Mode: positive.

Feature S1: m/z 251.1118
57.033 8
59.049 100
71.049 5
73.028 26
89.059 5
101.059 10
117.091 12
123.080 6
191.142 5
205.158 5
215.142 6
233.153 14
Candidate ion formulas, none certain: C10H19O7+, score 0.58. Top candidate: [M+H]+ of C10H18O7. Assuming C10H19O7+: main product ions: 123.080 C8H11O+, 117.091 C6H13O2+, 101.059 C5H9O2+, 89.059 C4H9O2+, 73.028 C3H5O2+, 71.049 C4H7O+, 59.049 C3H7O+, 57.033 C3H5O+. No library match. tR 1.2 min.

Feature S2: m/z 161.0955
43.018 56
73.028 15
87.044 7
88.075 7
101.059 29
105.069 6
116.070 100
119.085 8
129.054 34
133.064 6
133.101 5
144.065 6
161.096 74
Ion formula probably C11H13O+. The call may need more than this one scan. Much of the strong signal is not assigned to this ion. tR 1.2 min.

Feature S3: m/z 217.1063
57.070 13 C4H9+ loss of C6H8O5
69.070 11 C5H9+ loss of C5H8O5
71.049 12 C4H7O+ loss of C6H10O4
72.044 11
73.065 10 C4H9O+ loss of C6H8O4
89.059 21 C4H9O2+ loss of C6H8O3
90.055 14
101.059 19 C5H9O2+ loss of C5H8O3
105.070 14 C8H9+ loss of C2H8O5
107.085 8 C8H11+ loss of C2H6O5
111.044 49 C6H7O2+ loss of C4H10O3
111.117 11 C8H15+ loss of C2H2O5
119.085 11 C9H11+ loss of CH6O5
129.054 27 C6H9O3+ loss of C4H8O2
143.085 12
145.101 9
155.070 79 C8H11O3+ loss of C2H6O2
157.101 14
159.116 15
161.096 7
170.154 38
171.157 7
173.080 100 C8H13O4+ loss of C2H4O
173.132 6
175.111 6
199.096 11 C10H15O4+ loss of H2O
199.148 41
217.107 73 C10H17O5+ (precursor)
Ion C10H17O5+, likely [M+H]+ of C10H16O5; structure open. Confidence 0.79. tR 1.2 min.
Ranked candidates for C10H16O5 [M+H]+: Lactone G (AA-DEG), O=C1CCCCC(=O)OCCOCCO1, p=31%; none of these, p=69%

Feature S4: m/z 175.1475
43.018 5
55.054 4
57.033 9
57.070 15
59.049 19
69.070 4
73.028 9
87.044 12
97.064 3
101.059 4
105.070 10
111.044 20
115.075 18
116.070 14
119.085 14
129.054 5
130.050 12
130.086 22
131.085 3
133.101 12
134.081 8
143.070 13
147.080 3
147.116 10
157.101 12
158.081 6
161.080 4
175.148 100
Ion formula probably C13H19+. The call may need more than this one scan. tR 1.2 min.

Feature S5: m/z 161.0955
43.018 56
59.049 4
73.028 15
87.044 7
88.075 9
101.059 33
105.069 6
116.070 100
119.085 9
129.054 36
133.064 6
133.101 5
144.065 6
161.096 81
Ion formula probably C11H13O+. The call may need more than this one scan. Much of the strong signal is not assigned to this ion. tR 1.2 min.

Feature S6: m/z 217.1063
57.070 12 C4H9+ loss of C6H8O5
69.070 12 C5H9+ loss of C5H8O5
71.049 13 C4H7O+ loss of C6H10O4
72.044 11
73.065 12 C4H9O+ loss of C6H8O4
89.059 19 C4H9O2+ loss of C6H8O3
90.055 16
101.059 18 C5H9O2+ loss of C5H8O3
105.070 13 C8H9+ loss of C2H8O5
107.085 7 C8H11+ loss of C2H6O5
111.044 52 C6H7O2+ loss of C4H10O3
111.116 9 C8H15+ loss of C2H2O5
119.085 10 C9H11+ loss of CH6O5
129.054 25 C6H9O3+ loss of C4H8O2
143.085 11
145.101 11
155.070 75 C8H11O3+ loss of C2H6O2
157.101 14
159.116 12
161.096 9
170.153 40
171.157 7
173.080 100 C8H13O4+ loss of C2H4O
174.084 6
175.111 6
199.096 11 C10H15O4+ loss of H2O
199.148 39
217.107 80 C10H17O5+ (precursor)
Ion formula probably C10H17O5+. Confidence 0.61. tR 1.2 min.
Ranked candidates for C10H16O5 [M+H]+: Lactone G (AA-DEG), O=C1CCCCC(=O)OCCOCCO1, p=21%; 1,2,7-trioxacyclotridecane-8,13-dione, O=C1CCCCC(=O)OOCCCCO1, p=5%; none of these, p=74%

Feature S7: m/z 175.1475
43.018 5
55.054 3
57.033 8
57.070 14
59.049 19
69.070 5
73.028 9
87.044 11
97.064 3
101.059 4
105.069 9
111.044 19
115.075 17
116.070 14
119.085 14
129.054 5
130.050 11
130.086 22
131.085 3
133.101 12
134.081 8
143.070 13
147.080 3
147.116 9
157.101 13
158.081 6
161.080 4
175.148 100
Ion formula probably C13H19+. The call may need more than this one scan. tR 1.2 min.

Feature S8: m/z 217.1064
55.054 7 C4H7+ loss of C6H10O5
57.070 14 C4H9+ loss of C6H8O5
69.070 9 C5H9+ loss of C5H8O5
71.049 12 C4H7O+ loss of C6H10O4
72.044 11
73.028 6 C3H5O2+ loss of C7H12O3
73.065 8 C4H9O+ loss of C6H8O4
89.059 21 C4H9O2+ loss of C6H8O3
90.055 15
101.059 16 C5H9O2+ loss of C5H8O3
105.069 13 C8H9+ loss of C2H8O5
107.085 7 C8H11+ loss of C2H6O5
111.044 50 C6H7O2+ loss of C4H10O3
111.116 11 C8H15+ loss of C2H2O5
119.085 11 C9H11+ loss of CH6O5
129.054 27 C6H9O3+ loss of C4H8O2
143.085 11
145.101 9
155.070 70 C8H11O3+ loss of C2H6O2
157.101 13
159.116 14
161.096 8
170.153 41
171.157 6
173.080 100 C8H13O4+ loss of C2H4O
199.096 12 C10H15O4+ loss of H2O
199.148 38
217.107 72 C10H17O5+ (precursor)
Ion C10H17O5+, likely [M+H]+ of C10H16O5; structure open. Confidence 0.73. tR 1.2 min.
Ranked candidates: Lactone G (AA-DEG), O=C1CCCCC(=O)OCCOCCO1 as [M+H]+, p=30%; 1,2,7-trioxacyclotridecane-8,13-dione, O=C1CCCCC(=O)OOCCCCO1 as [M+H]+, p=5%; bis(2-hydroxyethyl) hexanedioate, O=C(CCCCC(=O)OCCO)OCCO as [M+H-H2O]+, p=3%; none of these, p=62%

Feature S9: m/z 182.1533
43.018 19 C2H3O+ loss of C9H17N
57.033 15 C3H5O+ loss of C8H15N
57.070 27 C4H9+ loss of C7H11NO
69.070 15 C5H9+ loss of C6H11NO
71.049 34 C4H7O+ loss of C7H13N
81.070 18 C6H9+ loss of C5H11NO
83.085 13 C6H11+ loss of C5H9NO
85.065 12 C5H9O+ loss of C6H11N
93.070 12 C7H9+ loss of C4H11NO
95.049 14 C6H7O+ loss of C5H13N
95.085 38 C7H11+ loss of C4H9NO
98.984 100
99.044 11
105.033 64
107.085 15 C8H11+ loss of C3H9NO
109.101 30 C8H13+ loss of C3H7NO
121.101 27 C9H13+ loss of C2H7NO
123.080 32 C8H11O+ loss of C3H9N
123.116 27 C9H15+ loss of C2H5NO
127.015 91
127.111 14 C8H15O+ loss of C3H5N
137.096 21 C9H13O+ loss of C2H7N
137.132 12 C10H17+ loss of CH3NO
155.046 44
165.090 31
165.127 12 C11H17O+ loss of NH3
165.163 13
182.153 43 C11H20NO+ (precursor)
Ion C11H20NO+, likely [M+NH4]+ of C11H16O; structure open. Confidence 0.87. tR 1.2 min.

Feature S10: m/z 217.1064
55.054 7 C4H7+ loss of C6H10O5
57.070 17 C4H9+ loss of C6H8O5
69.070 10 C5H9+ loss of C5H8O5
71.049 14 C4H7O+ loss of C6H10O4
72.044 11
73.065 9 C4H9O+ loss of C6H8O4
89.059 20 C4H9O2+ loss of C6H8O3
90.055 13
101.059 13 C5H9O2+ loss of C5H8O3
105.069 12 C8H9+ loss of C2H8O5
107.085 6 C8H11+ loss of C2H6O5
111.044 53 C6H7O2+ loss of C4H10O3
111.116 9 C8H15+ loss of C2H2O5
119.085 11 C9H11+ loss of CH6O5
129.054 26 C6H9O3+ loss of C4H8O2
143.085 14
145.101 8
155.070 74 C8H11O3+ loss of C2H6O2
157.101 15
159.116 13
161.096 8
170.153 42
171.157 8
173.080 100 C8H13O4+ loss of C2H4O
175.111 6
199.096 12 C10H15O4+ loss of H2O
199.148 43
217.107 77 C10H17O5+ (precursor)
Ion formula probably C10H17O5+. Confidence 0.57. tR 1.2 min.
Ranked candidates for C10H16O5 [M+H]+: Lactone G (AA-DEG), O=C1CCCCC(=O)OCCOCCO1, p=21%; 1,2,7-trioxacyclotridecane-8,13-dione, O=C1CCCCC(=O)OOCCCCO1, p=3%; none of these, p=76%

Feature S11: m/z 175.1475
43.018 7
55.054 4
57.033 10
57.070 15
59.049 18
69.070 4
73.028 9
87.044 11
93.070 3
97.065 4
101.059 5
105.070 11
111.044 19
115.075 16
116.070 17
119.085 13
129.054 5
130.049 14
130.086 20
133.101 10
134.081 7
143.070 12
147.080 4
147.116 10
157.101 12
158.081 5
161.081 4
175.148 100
Ion formula probably C13H19+. The call may need more than this one scan. tR 1.2 min.

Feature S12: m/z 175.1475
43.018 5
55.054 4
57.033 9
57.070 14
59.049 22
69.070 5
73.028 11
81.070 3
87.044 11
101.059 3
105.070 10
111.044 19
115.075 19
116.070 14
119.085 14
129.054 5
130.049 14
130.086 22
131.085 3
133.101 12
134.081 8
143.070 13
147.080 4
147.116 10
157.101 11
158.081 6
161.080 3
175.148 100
Ion formula probably C13H19+. The call may need more than this one scan. tR 1.2 min.

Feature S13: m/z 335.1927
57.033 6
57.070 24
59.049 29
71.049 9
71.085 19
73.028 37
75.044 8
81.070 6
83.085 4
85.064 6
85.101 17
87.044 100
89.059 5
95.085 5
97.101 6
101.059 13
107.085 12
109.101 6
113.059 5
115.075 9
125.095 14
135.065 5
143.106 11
By mass alone: 143.106 C8H15O2+, 135.065 C5H11O4+, 125.095 C8H13O+, 115.075 C6H11O2+, 109.101 C8H13+, 107.085 C8H11+, 101.059 C5H9O2+, 97.101 C7H13+, 95.085 C7H11+, 89.059 C4H9O2+, 87.044 C4H7O2+, 85.101 C6H13+, 85.064 C5H9O+, 81.070 C6H9+, 75.044 C3H7O2+, 73.028 C3H5O2+, 71.085 C5H11+, 71.049 C4H7O+, 59.049 C3H7O+, 57.070 C4H9+, 57.033 C3H5O+. No formula scored well. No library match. tR 1.2 min.

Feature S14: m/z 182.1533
43.018 23 C2H3O+ loss of C9H17N
57.033 17 C3H5O+ loss of C8H15N
57.070 28 C4H9+ loss of C7H11NO
69.070 15 C5H9+ loss of C6H11NO
71.049 35 C4H7O+ loss of C7H13N
81.070 20 C6H9+ loss of C5H11NO
83.085 11 C6H11+ loss of C5H9NO
85.065 10 C5H9O+ loss of C6H11N
93.070 12 C7H9+ loss of C4H11NO
95.049 12 C6H7O+ loss of C5H13N
95.085 34 C7H11+ loss of C4H9NO
98.984 100
99.044 10
105.033 62
107.085 15 C8H11+ loss of C3H9NO
109.101 31 C8H13+ loss of C3H7NO
121.101 25 C9H13+ loss of C2H7NO
123.080 36 C8H11O+ loss of C3H9N
123.116 24 C9H15+ loss of C2H5NO
125.059 10
127.015 90
127.111 14 C8H15O+ loss of C3H5N
137.096 19 C9H13O+ loss of C2H7N
137.132 10 C10H17+ loss of CH3NO
155.046 41
165.091 26
165.163 11
182.153 43 C11H20NO+ (precursor)
Ion C11H20NO+, likely [M+NH4]+ of C11H16O; structure open. Confidence 0.87. tR 1.2 min.

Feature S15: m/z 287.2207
55.054 6 C4H7+
57.070 27 C4H9+
60.044 8
69.070 31 C5H9+
71.049 11 C4H7O+
71.085 7 C5H11+
72.044 13
73.028 26 C3H5O2+
81.070 10 C6H9+
83.085 6 C6H11+
85.065 6 C5H9O+
93.070 5 C7H9+ loss of C9H22O4
95.085 7 C7H11+ loss of C9H20O4
97.101 5 C7H13+ loss of C9H18O4
99.044 5 C5H7O2+ loss of C11H24O2
107.085 7 C8H11+ loss of C8H20O4
109.101 9 C8H13+ loss of C8H18O4
111.117 57 C8H15+ loss of C8H16O4
116.070 6
123.080 8 C8H11O+ loss of C8H20O3
125.096 14 C8H13O+ loss of C8H18O3
127.075 6 C7H11O2+ loss of C9H20O2
127.111 12 C8H15O+ loss of C8H16O3
143.106 12 C8H15O2+ loss of C8H16O2
144.065 40
162.076 20
207.137 7 C13H19O2+ loss of C3H12O2
242.175 100
Ion formula probably C16H31O4+. The call may need more than this one scan. Confidence 0.72. tR 1.2 min.

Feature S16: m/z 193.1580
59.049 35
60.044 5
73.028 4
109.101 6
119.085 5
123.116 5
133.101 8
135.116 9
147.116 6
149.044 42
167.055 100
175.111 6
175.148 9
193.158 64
Ion C13H21O+, likely [M+H]+ of C13H20O; structure open. Much of the strong signal is not assigned to this ion. tR 1.2 min.

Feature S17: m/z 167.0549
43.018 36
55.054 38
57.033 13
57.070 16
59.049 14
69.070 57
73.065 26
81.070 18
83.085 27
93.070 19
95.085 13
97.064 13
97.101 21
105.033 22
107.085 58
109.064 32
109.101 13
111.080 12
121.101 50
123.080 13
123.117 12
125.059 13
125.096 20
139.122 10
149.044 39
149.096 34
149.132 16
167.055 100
Losses from the precursor: H2O to 149.044. By mass alone: 97.064 C6H9O+, 59.049 C3H7O+, 57.033 C3H5O+, 43.018 C2H3O+. No formula scored well. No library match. tR 1.2 min.

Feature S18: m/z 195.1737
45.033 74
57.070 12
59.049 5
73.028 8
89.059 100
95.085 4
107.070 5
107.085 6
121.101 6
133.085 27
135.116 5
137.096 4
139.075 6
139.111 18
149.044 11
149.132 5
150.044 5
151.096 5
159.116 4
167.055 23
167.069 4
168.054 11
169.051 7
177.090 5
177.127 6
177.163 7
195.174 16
Ion C13H23O+, likely [M+H]+ of C13H22O; structure open. tR 1.3 min.

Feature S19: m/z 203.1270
57.070 8 C4H9+ loss of C6H10O4
59.049 4 C3H7O+ loss of C7H12O3
69.070 7 C5H9+ loss of C5H10O4
73.028 37 C3H5O2+ loss of C7H14O2
73.065 16 C4H9O+ loss of C6H10O3
81.070 19 C6H9+ loss of C4H10O4
87.044 35 C4H7O2+ loss of C6H12O2
93.070 5 C7H9+ loss of C3H10O4
95.085 21 C7H11+ loss of C3H8O4
97.101 4 C7H13+ loss of C3H6O4
107.085 11 C8H11+ loss of C2H8O4
109.101 18 C8H13+ loss of C2H6O4
115.075 7 C6H11O2+ loss of C4H8O2
121.101 40 C9H13+ loss of CH6O4
123.116 11 C9H15+ loss of CH4O4
135.116 16
144.065 4
145.101 7
147.116 7
149.023 4
149.132 30
158.081 7
160.096 5
163.111 4
163.148 4
187.096 5 C9H15O4+ loss of CH4
187.148 5
191.143 100
Ion C10H19O4+, likely [M+H]+ of C10H18O4; structure open. Confidence 0.86. tR 1.3 min.

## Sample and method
Species: Archangium primigenium
Acquired on: Orbitrap Fusion
Method: Orbitrap Fusion
Dataset: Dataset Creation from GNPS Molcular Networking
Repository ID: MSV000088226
